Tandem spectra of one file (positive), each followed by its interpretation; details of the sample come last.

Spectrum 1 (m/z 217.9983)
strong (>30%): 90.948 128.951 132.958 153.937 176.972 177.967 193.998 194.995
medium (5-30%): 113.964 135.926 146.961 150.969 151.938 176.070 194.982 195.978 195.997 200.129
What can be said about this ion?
Likely inorganic or metal-containing ion. RT 12.1 min.

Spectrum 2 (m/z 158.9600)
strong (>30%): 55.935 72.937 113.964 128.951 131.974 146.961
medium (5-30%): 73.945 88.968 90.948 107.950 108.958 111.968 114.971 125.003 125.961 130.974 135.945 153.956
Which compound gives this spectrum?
Likely inorganic or metal-containing ion. RT 12.4 min.

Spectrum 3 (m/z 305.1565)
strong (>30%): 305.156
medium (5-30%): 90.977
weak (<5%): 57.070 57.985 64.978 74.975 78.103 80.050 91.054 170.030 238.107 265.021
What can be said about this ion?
Best ion formula, uncertain: C12H26NaO7+. Another ion of the same compound would help confirm this. RT 11.8 min.

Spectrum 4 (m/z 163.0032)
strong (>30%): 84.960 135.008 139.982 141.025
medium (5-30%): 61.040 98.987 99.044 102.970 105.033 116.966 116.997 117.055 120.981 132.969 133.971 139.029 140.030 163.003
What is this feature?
Likely inorganic or metal-containing ion. RT 12.4 min.

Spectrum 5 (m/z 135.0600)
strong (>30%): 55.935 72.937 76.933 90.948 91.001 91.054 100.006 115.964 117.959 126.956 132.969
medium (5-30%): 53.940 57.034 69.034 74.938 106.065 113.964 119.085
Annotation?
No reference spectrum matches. No formula scored well. Low-mass fragments fit 57.034 C3H5O+. RT 12.3 min.

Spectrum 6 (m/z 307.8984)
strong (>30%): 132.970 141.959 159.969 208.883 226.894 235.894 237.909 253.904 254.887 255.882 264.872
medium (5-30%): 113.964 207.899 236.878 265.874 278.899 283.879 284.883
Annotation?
Likely inorganic or metal-containing ion. RT 12.3 min.

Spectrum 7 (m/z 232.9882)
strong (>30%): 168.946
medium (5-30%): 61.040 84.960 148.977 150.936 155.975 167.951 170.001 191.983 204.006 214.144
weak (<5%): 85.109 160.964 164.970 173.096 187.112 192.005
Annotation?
Likely inorganic or metal-containing ion. This scan alone may not settle the call. RT 12.5 min.

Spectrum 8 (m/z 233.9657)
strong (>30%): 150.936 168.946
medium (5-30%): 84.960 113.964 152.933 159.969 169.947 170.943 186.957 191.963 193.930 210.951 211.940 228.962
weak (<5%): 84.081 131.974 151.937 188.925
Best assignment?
Likely inorganic or metal-containing ion. RT 12.0 min.

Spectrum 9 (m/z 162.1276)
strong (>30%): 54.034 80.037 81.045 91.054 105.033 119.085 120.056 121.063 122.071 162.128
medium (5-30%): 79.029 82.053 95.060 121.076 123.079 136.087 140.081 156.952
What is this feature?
The ion is C11H16N+. Much of the strong signal is not assigned to this ion. RT 10.3 min.

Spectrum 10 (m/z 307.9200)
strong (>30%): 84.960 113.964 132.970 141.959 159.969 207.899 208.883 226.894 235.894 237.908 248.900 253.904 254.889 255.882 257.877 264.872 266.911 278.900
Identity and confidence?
Likely inorganic or metal-containing ion. RT 12.4 min.

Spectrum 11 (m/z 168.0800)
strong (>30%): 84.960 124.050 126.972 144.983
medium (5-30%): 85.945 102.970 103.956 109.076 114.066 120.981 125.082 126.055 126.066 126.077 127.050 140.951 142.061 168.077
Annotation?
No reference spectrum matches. No formula scored well. RT 8.0 min.

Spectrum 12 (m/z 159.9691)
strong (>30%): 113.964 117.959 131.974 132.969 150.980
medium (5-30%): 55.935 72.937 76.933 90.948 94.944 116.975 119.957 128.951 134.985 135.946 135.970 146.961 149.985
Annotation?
Likely inorganic or metal-containing ion. RT 11.9 min.

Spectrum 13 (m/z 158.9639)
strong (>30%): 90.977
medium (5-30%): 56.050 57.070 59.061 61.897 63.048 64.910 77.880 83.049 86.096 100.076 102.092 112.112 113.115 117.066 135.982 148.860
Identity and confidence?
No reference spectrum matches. No formula scored well. RT 9.6 min.

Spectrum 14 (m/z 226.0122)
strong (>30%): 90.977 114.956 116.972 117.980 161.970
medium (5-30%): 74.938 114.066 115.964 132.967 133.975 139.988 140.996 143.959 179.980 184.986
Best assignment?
Likely inorganic or metal-containing ion. RT 9.5 min.

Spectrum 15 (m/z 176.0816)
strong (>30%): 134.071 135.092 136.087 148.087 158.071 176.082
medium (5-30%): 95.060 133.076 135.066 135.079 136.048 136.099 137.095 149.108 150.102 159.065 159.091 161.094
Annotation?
The ion is C9H10N3O+. RT 11.7 min.
Peak assignments: 176.082 C9H10N3O+ precursor; 158.071 C9H8N3+ (loss of H2O); 148.087 C8H10N3+ (loss of CO); 135.079 C7H9N3+•; 134.071 C7H8N3+ (loss of C2H2O); 133.076 C8H9N2+ (loss of HNCO); 95.060 C5H7N2+ (loss of C4H3NO)

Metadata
MS platform: Q Exactive
Method: C18 RP-UHPLC positive mode, Q Exactive
Run type: blank
Study: SEED Grants - - Urine
MassIVE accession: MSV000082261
